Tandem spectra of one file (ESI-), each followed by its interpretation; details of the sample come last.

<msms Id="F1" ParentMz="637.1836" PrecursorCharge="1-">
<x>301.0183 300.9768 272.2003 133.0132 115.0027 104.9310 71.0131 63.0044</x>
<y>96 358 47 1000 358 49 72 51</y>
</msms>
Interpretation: No confident match or formula. Elutes at 103 s. Collision energy 40.

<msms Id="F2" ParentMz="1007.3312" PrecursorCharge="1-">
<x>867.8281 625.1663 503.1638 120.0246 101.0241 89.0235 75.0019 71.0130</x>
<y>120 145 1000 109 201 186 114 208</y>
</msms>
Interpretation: The ion at 503.1638 would be the monomer if this is a proton-bound dimer. Elutes at 103 s. Collision energy 40.

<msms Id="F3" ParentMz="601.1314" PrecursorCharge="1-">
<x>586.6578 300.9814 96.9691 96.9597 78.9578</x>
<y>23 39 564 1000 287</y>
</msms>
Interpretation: Reads as inorganic or metal-containing ion. This scan alone may not settle the call. Estimated probability 0.78. Elutes at 103 s. Collision energy 40.

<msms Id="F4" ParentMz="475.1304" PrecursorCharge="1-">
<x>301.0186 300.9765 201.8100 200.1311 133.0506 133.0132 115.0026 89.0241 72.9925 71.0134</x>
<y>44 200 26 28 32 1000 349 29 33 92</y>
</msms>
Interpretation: Ion formula probably C16H27O16-. Estimated probability 0.51. Elutes at 103 s. Collision energy 40.
Fragment ions: m/z 133.0132 C4H5O5-; m/z 115.0026 C4H3O4-; m/z 71.0134 C3H3O2-

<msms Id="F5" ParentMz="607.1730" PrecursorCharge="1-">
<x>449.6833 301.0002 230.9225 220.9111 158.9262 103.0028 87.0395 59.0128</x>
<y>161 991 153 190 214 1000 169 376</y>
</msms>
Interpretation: No confident match or formula. Elutes at 104 s. Collision energy 40.

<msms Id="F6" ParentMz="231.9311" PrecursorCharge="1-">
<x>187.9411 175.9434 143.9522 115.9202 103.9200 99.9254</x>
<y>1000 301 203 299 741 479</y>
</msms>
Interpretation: Reads as inorganic or metal-containing ion. Estimated probability 0.80. Elutes at 104 s. Collision energy 40.

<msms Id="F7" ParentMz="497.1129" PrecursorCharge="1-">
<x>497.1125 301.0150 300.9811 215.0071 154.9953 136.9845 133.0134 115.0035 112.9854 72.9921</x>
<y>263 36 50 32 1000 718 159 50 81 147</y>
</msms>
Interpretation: Ion formula probably C16H26NaO16-. This ion alone may not settle the call. Estimated probability 0.61. Elutes at 104 s. Collision energy 40.
Fragment ions: m/z 497.1125 C16H26NaO16- (precursor); m/z 154.9953 C4H4NaO5-; m/z 136.9845 C4H2NaO4-; m/z 133.0134 C4H5O5-; m/z 115.0035 C4H3O4-; m/z 112.9854 C2H2NaO4-; m/z 72.9921 C2HO3-

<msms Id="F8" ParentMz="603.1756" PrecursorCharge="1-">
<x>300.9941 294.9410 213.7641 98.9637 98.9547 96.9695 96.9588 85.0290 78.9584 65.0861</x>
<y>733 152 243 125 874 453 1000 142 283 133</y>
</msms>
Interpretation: Ion formula probably C22H35O19-. This scan alone may not settle the call. Much of the strong signal is not assigned to this ion. The spectrum may be mixed. Elutes at 105 s. Collision energy 40.

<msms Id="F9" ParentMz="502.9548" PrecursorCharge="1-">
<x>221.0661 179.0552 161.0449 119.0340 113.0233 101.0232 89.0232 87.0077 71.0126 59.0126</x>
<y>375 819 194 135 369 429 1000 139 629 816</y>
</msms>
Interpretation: Unknown. The spectrum may be mixed. Elutes at 105 s. Collision energy 40.

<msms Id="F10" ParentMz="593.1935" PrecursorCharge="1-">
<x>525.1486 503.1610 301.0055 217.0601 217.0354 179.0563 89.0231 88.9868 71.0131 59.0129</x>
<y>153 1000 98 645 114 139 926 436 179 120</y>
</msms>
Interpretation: Ion formula probably C21H37O19-. This scan alone may not settle the call. Elutes at 105 s. Collision energy 40.

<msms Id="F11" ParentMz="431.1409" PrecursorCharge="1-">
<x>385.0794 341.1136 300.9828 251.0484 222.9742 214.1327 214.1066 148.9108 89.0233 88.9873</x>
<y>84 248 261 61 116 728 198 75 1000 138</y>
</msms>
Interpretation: Ion formula probably C15H27O14-. This scan alone may not settle the call. Much of the strong signal is not assigned to this ion. Elutes at 105 s. Collision energy 40.

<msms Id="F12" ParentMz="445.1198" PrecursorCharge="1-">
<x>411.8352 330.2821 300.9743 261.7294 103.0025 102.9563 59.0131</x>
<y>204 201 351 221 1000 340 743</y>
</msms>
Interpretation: Ion formula probably C15H25O15-. This scan alone may not settle the call. Estimated probability 0.70. Elutes at 105 s. Collision energy 40.
Fragment ions: m/z 103.0025 C3H3O4-; m/z 59.0131 C2H3O2-

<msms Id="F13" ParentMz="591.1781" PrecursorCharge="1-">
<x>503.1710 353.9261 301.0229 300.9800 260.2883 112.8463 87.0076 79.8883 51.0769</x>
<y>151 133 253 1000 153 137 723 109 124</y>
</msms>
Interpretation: Ion formula probably C21H35O19-. This scan alone may not settle the call. Much of the strong signal is not assigned to this ion. Elutes at 105 s. Collision energy 40.

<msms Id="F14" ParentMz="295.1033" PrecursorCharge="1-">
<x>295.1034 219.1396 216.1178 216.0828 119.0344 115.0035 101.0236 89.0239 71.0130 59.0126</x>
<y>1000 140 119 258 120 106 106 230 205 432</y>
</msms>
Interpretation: Unknown. Elutes at 106 s. Collision energy 40.

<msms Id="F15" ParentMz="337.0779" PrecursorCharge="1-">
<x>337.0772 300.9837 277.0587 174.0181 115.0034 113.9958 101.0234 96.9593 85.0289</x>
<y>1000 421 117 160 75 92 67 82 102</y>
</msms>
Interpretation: Unknown. Elutes at 106 s. Collision energy 40.

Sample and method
Source: Triticum aestivum
Acquired on: Thermo Q Exactive HF-X Orbitrap
Study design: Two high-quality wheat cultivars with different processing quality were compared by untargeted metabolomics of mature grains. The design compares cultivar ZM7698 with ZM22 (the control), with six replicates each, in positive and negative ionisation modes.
Material: grain
Extract: 80% methanol
Method: negative polarity, C18
Strain: Zhengmai 7698
Sample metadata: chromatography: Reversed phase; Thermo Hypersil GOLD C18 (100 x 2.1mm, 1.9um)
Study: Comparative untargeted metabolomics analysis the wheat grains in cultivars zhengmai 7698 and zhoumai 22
